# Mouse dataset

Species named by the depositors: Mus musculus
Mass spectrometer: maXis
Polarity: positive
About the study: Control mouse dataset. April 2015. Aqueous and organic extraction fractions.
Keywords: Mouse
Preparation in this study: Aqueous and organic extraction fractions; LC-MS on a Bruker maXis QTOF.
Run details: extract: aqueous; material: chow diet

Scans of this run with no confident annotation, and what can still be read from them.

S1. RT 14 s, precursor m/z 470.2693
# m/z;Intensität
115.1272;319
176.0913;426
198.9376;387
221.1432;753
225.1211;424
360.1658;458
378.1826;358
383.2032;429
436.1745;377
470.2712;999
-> No formula scored well. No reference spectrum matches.

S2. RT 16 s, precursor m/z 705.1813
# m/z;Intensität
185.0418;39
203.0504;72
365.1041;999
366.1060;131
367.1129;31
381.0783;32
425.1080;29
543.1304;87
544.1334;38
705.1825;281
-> Candidate ion formulas, none certain: C28H37N2O17S+, score 0.12. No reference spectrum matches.

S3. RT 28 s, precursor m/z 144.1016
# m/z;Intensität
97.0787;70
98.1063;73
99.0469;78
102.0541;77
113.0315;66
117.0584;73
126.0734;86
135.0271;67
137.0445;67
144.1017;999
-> Composition C7H14NO2+; not identified further.

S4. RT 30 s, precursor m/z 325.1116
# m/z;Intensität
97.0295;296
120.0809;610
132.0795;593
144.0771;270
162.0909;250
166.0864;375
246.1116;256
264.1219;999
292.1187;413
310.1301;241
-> Small ions: 120.0809 C8H10N+. No formula scored well. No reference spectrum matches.

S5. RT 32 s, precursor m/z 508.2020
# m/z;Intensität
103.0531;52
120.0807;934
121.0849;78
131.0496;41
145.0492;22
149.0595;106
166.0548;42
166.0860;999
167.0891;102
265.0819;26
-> Small ions: 120.0807 C8H10N+, 103.0531 C8H7+. No formula scored well. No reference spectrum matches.

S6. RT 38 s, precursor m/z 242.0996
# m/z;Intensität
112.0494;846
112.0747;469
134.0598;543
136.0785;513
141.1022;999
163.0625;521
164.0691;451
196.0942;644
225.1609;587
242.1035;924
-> Tentative composition C9H17NNaO5+. This ion alone may not settle the call.

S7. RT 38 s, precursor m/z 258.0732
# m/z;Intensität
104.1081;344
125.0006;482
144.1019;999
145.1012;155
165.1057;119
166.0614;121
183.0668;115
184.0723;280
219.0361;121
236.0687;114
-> Tentative composition C9H17KNO5+. This ion alone may not settle the call.

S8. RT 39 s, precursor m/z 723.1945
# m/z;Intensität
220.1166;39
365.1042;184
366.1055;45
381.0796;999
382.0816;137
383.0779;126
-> No formula scored well. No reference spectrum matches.

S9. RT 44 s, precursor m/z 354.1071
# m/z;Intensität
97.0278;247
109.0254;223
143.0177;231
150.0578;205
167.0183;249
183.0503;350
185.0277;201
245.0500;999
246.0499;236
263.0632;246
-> Candidate ion formulas, none certain: C16H18F2N3O2S+, score 0.86. The first would be C16H17F2N3O2S as [M+H]+. If C16H18F2N3O2S+: main product ions: 150.0578 C5H12NO2S+, 97.0278 C5H5O2+. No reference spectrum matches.

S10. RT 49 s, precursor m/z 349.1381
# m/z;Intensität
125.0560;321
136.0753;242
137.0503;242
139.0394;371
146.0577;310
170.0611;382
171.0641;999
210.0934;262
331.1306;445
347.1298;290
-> Small ions: 139.0394 C7H7O3+. No formula scored well. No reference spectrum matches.

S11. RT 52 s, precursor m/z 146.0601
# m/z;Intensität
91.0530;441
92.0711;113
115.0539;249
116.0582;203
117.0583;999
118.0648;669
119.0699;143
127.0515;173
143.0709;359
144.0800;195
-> Composition C9H8NO+; not identified further. A better scan would help confirm this.

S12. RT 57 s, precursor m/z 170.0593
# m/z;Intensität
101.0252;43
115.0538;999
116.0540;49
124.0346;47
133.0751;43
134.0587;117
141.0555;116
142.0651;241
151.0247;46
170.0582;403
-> Ion C11H8NO+, likely [M+H]+ of C11H7NO; structure open.
Peak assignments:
  115.0538 C9H7+ (loss of C2HNO)
  142.0651 C10H8N+ (loss of CO)
  170.0582 C11H8NO+ precursor

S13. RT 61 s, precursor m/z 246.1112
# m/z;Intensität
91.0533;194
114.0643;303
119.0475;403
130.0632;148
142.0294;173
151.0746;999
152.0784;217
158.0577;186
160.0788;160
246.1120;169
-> Composition C14H16NO3+; not identified further. A better scan would help confirm this.

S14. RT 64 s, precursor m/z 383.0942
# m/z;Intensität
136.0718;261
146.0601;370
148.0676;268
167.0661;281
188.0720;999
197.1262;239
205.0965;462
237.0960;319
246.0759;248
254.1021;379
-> No formula scored well. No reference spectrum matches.

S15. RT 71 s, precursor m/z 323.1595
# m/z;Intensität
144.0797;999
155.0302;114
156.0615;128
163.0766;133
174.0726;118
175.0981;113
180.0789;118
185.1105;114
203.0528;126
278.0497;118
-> Tentative composition C16H23N2O5+.
Peak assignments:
  144.0797 C10H10N+
  175.0981 C11H13NO+•

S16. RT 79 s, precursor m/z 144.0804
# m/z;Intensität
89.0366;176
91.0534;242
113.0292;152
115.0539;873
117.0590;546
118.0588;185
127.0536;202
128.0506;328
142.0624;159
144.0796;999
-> Composition C10H10N+; not identified further. A better scan would help confirm this.

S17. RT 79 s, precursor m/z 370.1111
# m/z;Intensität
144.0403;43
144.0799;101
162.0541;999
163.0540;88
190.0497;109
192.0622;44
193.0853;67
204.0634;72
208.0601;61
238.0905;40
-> Neutral losses: C6H12O6 to 190.0497. Small ions: 144.0799 C10H10N+. No formula scored well. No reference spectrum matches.

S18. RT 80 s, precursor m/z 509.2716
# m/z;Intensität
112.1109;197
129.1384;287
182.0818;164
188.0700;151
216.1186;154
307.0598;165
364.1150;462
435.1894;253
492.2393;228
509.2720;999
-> Small ions: 129.1384 C7H17N2+, 112.1109 C7H14N+. No formula scored well. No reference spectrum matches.

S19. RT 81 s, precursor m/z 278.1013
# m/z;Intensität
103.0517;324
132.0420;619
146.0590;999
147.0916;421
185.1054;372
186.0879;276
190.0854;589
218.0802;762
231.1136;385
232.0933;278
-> Ion C14H16NO5+, likely [M+H]+ of C14H15NO5; structure open.

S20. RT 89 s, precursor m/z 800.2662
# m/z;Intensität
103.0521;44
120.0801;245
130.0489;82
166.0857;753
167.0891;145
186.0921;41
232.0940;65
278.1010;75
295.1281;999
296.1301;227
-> Small ions: 130.0489 C5H8NO3+, 120.0801 C8H10N+. No formula scored well. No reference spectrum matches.

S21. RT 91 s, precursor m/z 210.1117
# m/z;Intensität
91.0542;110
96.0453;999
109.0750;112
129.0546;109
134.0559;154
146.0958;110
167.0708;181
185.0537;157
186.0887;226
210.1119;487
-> Ion C11H16NO3+, likely [M+H]+ of C11H15NO3; structure open.

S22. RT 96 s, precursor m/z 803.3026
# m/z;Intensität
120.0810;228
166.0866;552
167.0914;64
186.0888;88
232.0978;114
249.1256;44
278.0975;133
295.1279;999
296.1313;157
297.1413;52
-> Small ions: 166.0866 C9H12NO2+, 120.0810 C8H10N+. No formula scored well. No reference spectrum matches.

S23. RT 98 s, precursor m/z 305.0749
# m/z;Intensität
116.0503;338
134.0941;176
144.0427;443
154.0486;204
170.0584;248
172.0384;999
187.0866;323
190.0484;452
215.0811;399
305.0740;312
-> Tentative composition C14H13N2O6+. A better scan would help confirm this.

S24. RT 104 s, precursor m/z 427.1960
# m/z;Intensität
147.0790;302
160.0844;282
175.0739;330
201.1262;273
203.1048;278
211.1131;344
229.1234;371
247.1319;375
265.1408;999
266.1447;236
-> Tentative composition C21H31O9+.

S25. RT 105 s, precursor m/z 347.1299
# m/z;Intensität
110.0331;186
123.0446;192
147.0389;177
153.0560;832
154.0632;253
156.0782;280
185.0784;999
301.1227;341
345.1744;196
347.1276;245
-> Neutral losses: C6H10O5 to 185.0784. Small ions: 123.0446 C7H7O2+. No formula scored well. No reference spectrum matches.

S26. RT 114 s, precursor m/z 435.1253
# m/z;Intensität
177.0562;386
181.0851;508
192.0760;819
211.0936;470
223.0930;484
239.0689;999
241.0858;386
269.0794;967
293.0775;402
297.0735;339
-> Composition C21H23O10+; not identified further. A better scan would help confirm this.

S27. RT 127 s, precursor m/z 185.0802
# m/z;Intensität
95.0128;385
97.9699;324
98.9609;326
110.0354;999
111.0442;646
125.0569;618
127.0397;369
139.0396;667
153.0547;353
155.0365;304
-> Tentatively 3,4,5-Trimethoxyphenol, COc1cc(O)cc(OC)c1OC (C9H12O4, [M+H]+). Some main peaks are unassigned, so the spectrum may be mixed.

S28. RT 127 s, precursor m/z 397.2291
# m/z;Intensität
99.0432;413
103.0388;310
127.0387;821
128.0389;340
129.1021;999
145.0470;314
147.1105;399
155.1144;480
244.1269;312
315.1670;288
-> Small ions: 129.1021 C6H13N2O+, 103.0388 C4H7O3+. No formula scored well. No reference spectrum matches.

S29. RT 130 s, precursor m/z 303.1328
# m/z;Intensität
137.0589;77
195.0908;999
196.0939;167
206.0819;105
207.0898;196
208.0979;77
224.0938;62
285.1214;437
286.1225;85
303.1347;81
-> Tentatively Aspergillspin B, OCC(O)C(O)CC(O)c1nccc2c1[nH]c1ccccc12 (C16H18N2O4, [M+H]+). Likely class: Harmala alkaloids.
Peak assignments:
  137.0589 C8H9O2+
  195.0908 C13H11N2+
  206.0819 C11H12NO3+ (loss of C5H7NO)
  285.1214 C16H17N2O3+ (loss of H2O)
  303.1347 C16H19N2O4+ precursor
Candidates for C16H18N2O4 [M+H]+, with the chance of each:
  Aspergillspin B, OCC(O)C(O)CC(O)c1nccc2c1[nH]c1ccccc12 0.60
  none of these 0.40

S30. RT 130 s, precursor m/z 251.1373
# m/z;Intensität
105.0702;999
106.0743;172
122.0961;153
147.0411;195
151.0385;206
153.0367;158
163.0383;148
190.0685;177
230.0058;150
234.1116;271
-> Tentative composition C13H19N2O3+. A better scan would help confirm this.
Peak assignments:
  105.0702 C8H9+
  122.0961 C8H12N+
  151.0385 C8H7O3+
  163.0383 C9H7O3+ (loss of C4H12N2)
  234.1116 C13H16NO3+ (loss of NH3)
Candidates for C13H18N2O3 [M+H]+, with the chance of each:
  5-amino-5-oxo-4-(2-phenylethylamino)pentanoic acid, NC(=O)C(CCC(=O)O)NCCc1ccccc1 0.04
  2-amino-5-[(3-methylphenyl)methylamino]-5-oxopentanoic acid, Cc1cccc(CNC(=O)CCC(N)C(=O)O)c1 (in silico) 0.04
  2-amino-5-oxo-5-(2-phenylethylamino)pentanoic acid, NC(CCC(=O)NCCc1ccccc1)C(=O)O (in silico) 0.04
  none of these 0.88
